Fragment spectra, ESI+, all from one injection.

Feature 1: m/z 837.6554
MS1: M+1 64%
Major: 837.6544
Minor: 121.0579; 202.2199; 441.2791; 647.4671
Ion formula probably C51H90NaO7+. This ion alone may not settle the call. Eluted at 23.5 min. CE 25.

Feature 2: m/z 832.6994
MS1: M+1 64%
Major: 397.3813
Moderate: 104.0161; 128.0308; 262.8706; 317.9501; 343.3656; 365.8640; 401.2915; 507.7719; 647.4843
Likely Sitoindoside I, CCCCCCCCCCCCCCCC(=O)OCC1OC(OC2CCC3(C)C(=CCC4C3CCC3(C)C(C(C)CCC(CC)C(C)C)CCC43)C2)C(O)C(O)C1O or a close isomer (C51H90O7, [M+NH4]+). This scan alone may not settle the call. Estimated probability 0.71. Eluted at 23.5 min. CE 25.
Candidates for C51H90O7 [M+NH4]+, with the chance of each: Sitoindoside I, CCCCCCCCCCCCCCCC(=O)OCC1OC(OC2CCC3(C)C(=CCC4C3CCC3(C)C(C(C)CCC(CC)C(C)C)CCC43)C2)C(O)C(O)C1O (0.71) | something else (0.29)
Fragment ions: 397.3813 C29H49+ | 401.2915 C25H39NO3+• | 647.4843 C39H67O7+ loss of C12H27N

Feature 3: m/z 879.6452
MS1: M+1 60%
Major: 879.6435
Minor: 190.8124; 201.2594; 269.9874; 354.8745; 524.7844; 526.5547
The ion is C53H92KO7+. This ion alone may not settle the call. Eluted at 23.9 min. CE 25.

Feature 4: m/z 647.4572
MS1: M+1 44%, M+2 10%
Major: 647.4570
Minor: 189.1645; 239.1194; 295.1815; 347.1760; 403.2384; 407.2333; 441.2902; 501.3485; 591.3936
C42H64O3P+; most likely C42H63O3P as [M+H]+. No structure assigned. Class: Benzene and substituted derivatives. Estimated probability 0.83. Eluted at 23.4 min. CE 25.
Fragment ions: 347.1760 C20H28O3P+ | 403.2384 C24H36O3P+ | 591.3936 C38H56O3P+ loss of C4H8 | 647.4570 C42H64O3P+ precursor

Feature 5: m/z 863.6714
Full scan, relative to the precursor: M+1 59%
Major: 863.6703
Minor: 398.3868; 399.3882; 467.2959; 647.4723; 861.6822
The ion is C53H92NaO7+. This ion alone may not settle the call. Eluted at 23.7 min. CE 25.

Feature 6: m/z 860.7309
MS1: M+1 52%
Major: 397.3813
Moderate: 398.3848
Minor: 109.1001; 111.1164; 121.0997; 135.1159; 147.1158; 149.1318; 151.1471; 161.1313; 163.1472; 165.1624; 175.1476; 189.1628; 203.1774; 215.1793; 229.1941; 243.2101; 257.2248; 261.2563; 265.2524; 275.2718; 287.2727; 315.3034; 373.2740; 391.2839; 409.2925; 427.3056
C53H98NO7+; most likely C53H94O7 as [M+NH4]+. No structure assigned. Class: Steroids and steroid derivatives. Estimated probability 0.96. Eluted at 23.6 min. CE 25.
Candidates for C53H94O7 [M+NH4]+, with the chance of each: CCCCCCCCCCCCCCCCCC(=O)OCC1OC(OC2CCC3(C)C(=CCC4C3CCC3(C)C(C(C)CCC(CC)C(C)C)CCC43)C2)C(O)C(O)C1O (0.30) | CCCCCCCCCCCCCCCCCC(=O)OC1C(CO)OC(OC2CCC3(C)C(=CCC4C3CCC3(C)C(C(C)CCC(CC)C(C)C)CCC43)C2)C(O)C1O (in silico) (0.03) | something else (0.67)
Fragment ions: 135.1159 C10H15+ | 147.1158 C11H15+ | 161.1313 C12H17+ | 397.3813 C29H49+ | 409.2925 C24H41O5+

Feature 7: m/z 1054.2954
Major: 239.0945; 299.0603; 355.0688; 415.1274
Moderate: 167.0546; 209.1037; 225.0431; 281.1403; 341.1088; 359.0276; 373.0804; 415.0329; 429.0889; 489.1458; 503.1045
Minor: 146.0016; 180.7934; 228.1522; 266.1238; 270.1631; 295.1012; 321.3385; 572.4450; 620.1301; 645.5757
Reads as siloxane background ion. Estimated probability 0.95. Eluted at 24.4 min. CE 25.

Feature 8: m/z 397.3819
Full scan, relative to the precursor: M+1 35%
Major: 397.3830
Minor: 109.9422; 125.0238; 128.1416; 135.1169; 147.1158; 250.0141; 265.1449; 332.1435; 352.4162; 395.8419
The ion is C29H49+. May be an in-source fragment. Eluted at 23.9 min. CE 25.

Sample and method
Organism or sample type: Hevea brasiliensis
Acquired on: Thermo LTQ XL
Material: latex
Strain: RRIM 600
Method: positive mode, reversed phase C18
Sample metadata: chromatography: Reversed phase; CERI L-column3 C18 Metal-Free column (100 x 2mm, 2µm); sample source: Latex; species: H. brasiliensis RRIM 600
Study: Comprehensive lipidomic analysis of six Hevea species and varieties related to latex biosynthesis
